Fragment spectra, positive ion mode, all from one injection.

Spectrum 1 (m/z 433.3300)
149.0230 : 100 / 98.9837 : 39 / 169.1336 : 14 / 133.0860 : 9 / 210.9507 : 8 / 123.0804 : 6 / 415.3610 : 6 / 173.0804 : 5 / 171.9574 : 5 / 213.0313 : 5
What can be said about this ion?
Tentative composition C27H45O4+. Retention 13.6 min.
Chance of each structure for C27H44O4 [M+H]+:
2-O-decyl 1-O-nonyl benzene-1,2-dicarboxylate, CCCCCCCCCCOC(=O)c1ccccc1C(=O)OCCCCCCCCC 16%
other 84%
Peak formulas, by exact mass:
123.0804: C8H11O+
149.0230: C8H5O3+
173.0804: C8H13O4+

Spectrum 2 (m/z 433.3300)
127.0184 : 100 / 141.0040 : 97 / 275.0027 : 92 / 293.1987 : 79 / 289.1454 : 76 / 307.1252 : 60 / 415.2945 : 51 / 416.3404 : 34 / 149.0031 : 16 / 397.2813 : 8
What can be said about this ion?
Tentative composition C27H45O4+. A better scan would help confirm this. Much of the strong signal is not assigned to this ion. Retention 13.6 min.

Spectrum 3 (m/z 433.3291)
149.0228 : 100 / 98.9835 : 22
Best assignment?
C27H45O4+; most likely C27H44O4 as [M+H]+. No structure assigned. Likely class: Benzene and substituted derivatives. A better scan would help confirm this. Retention 13.7 min.
Peak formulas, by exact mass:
149.0228: C8H5O3+

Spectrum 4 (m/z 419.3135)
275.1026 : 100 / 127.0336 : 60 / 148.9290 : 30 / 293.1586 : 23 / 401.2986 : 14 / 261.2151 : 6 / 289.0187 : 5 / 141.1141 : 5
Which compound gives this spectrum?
Tentative composition C26H43O4+. Much of the strong signal is not assigned to this ion. Retention 13.8 min.

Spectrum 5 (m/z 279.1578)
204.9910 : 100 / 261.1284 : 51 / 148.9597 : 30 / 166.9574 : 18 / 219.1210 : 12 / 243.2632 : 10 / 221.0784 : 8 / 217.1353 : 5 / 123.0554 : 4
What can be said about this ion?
Ion formula C16H23O4+; adduct and structure open. A better scan would help confirm this. Much of the strong signal is not assigned to this ion. Retention 13.8 min.

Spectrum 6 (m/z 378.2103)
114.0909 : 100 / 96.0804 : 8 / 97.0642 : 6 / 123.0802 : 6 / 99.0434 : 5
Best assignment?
Tentative composition C17H32NO8+. Retention 13.9 min.
Peak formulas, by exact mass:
96.0804: C6H10N+
97.0642: C6H9O+
99.0434: C5H7O2+
114.0909: C6H12NO+
123.0802: C8H11O+

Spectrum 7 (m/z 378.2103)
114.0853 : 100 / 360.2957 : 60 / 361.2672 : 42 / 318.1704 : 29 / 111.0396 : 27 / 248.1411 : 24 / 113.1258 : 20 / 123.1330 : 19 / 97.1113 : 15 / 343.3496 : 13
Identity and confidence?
No confident match or formula. Retention 13.9 min.

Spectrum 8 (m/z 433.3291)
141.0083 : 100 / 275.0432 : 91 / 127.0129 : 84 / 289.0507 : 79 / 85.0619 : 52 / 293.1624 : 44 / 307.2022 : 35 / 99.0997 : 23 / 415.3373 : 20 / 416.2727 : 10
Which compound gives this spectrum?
Tentative composition C27H45O4+. A better scan would help confirm this. Much of the strong signal is not assigned to this ion. Retention 13.9 min.

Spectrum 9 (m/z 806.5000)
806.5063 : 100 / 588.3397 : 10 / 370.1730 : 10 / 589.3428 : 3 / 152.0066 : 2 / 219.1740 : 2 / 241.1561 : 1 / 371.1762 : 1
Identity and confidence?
[M+Na]+ of C48H69N3O6; a weak lead is CC(C)Cc1cc(Cn2c(=O)n(Cc3cc(CC(C)C)c(O)c(C(C)(C)C)c3)c(=O)n(Cc3cc(CC(C)C)c(O)c(C(C)(C)C)c3)c2=O)cc(C(C)(C)C)c1O or something close to it. Retention 14.1 min.
Chance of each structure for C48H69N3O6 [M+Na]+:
Irganox 3114, CC(C)(C)c1cc(Cn2c(=O)n(Cc3cc(C(C)(C)C)c(O)c(C(C)(C)C)c3)c(=O)n(Cc3cc(C(C)(C)C)c(O)c(C(C)(C)C)c3)c2=O)cc(C(C)(C)C)c1O 30%
CC(C)Cc1cc(Cn2c(=O)n(Cc3cc(CC(C)C)c(O)c(C(C)(C)C)c3)c(=O)n(Cc3cc(CC(C)C)c(O)c(C(C)(C)C)c3)c2=O)cc(C(C)(C)C)c1O 3%
other 67%
Peak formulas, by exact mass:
152.0066: C3H3N3NaO3+
219.1740: C15H23O+
241.1561: C15H22NaO+
370.1730: C18H25N3NaO4+
806.5063: C48H69N3NaO6+ (precursor)

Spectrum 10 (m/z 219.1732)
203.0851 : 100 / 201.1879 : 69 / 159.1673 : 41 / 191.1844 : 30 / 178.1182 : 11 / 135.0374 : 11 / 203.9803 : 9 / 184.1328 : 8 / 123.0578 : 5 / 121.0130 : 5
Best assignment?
Tentative composition C15H23O+. A better scan would help confirm this. Much of the strong signal is not assigned to this ion. Retention 14.2 min.

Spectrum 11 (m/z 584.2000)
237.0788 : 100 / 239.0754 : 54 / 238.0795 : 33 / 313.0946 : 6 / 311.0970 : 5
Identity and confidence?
Ranked ion formulas (unconfirmed): C27H35N3NaO8S+, score 0.23. Retention 14.2 min.

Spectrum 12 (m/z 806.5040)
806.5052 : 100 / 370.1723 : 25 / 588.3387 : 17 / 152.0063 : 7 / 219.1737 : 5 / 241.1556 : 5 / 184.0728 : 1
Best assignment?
[M+Na]+ of C48H69N3O6; a weak lead is CC(C)Cc1cc(Cn2c(=O)n(Cc3cc(CC(C)C)c(O)c(C(C)(C)C)c3)c(=O)n(Cc3cc(CC(C)C)c(O)c(C(C)(C)C)c3)c2=O)cc(C(C)(C)C)c1O or something close to it. Likely class: Benzene and substituted derivatives. Retention 14.2 min.
Chance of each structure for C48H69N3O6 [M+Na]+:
Irganox 3114, CC(C)(C)c1cc(Cn2c(=O)n(Cc3cc(C(C)(C)C)c(O)c(C(C)(C)C)c3)c(=O)n(Cc3cc(C(C)(C)C)c(O)c(C(C)(C)C)c3)c2=O)cc(C(C)(C)C)c1O 30%
CC(C)Cc1cc(Cn2c(=O)n(Cc3cc(CC(C)C)c(O)c(C(C)(C)C)c3)c(=O)n(Cc3cc(CC(C)C)c(O)c(C(C)(C)C)c3)c2=O)cc(C(C)(C)C)c1O 3%
other 67%
Peak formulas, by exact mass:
152.0063: C3H3N3NaO3+
184.0728: C10H11NNaO+
219.1737: C15H23O+
241.1556: C15H22NaO+
370.1723: C18H25N3NaO4+
588.3387: C33H47N3NaO5+
806.5052: C48H69N3NaO6+ (precursor)

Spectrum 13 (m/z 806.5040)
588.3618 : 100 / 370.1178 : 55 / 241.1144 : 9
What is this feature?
Tentative composition C48H69N3NaO6+. A better scan would help confirm this. Retention 14.3 min.

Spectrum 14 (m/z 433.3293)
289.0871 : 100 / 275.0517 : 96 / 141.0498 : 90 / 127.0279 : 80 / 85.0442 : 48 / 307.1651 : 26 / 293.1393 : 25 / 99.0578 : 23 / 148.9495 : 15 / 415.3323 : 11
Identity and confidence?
Ion formula C27H45O4+; adduct and structure open. A better scan would help confirm this. Much of the strong signal is not assigned to this ion. Retention 14.3 min.

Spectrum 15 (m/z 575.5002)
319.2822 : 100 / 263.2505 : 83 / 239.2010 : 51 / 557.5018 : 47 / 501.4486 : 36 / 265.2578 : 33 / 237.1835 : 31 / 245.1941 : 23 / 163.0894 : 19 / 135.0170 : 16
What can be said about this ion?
Tentative composition C37H67O4+. Retention 14.5 min.

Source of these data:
MS platform: LTQ Velos ETD
Preparation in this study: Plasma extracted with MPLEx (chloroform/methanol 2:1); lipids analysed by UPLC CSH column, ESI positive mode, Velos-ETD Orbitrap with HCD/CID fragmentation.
Method: LC-MS/MS lipidomics, positive mode
Run type: pooled QC
Project: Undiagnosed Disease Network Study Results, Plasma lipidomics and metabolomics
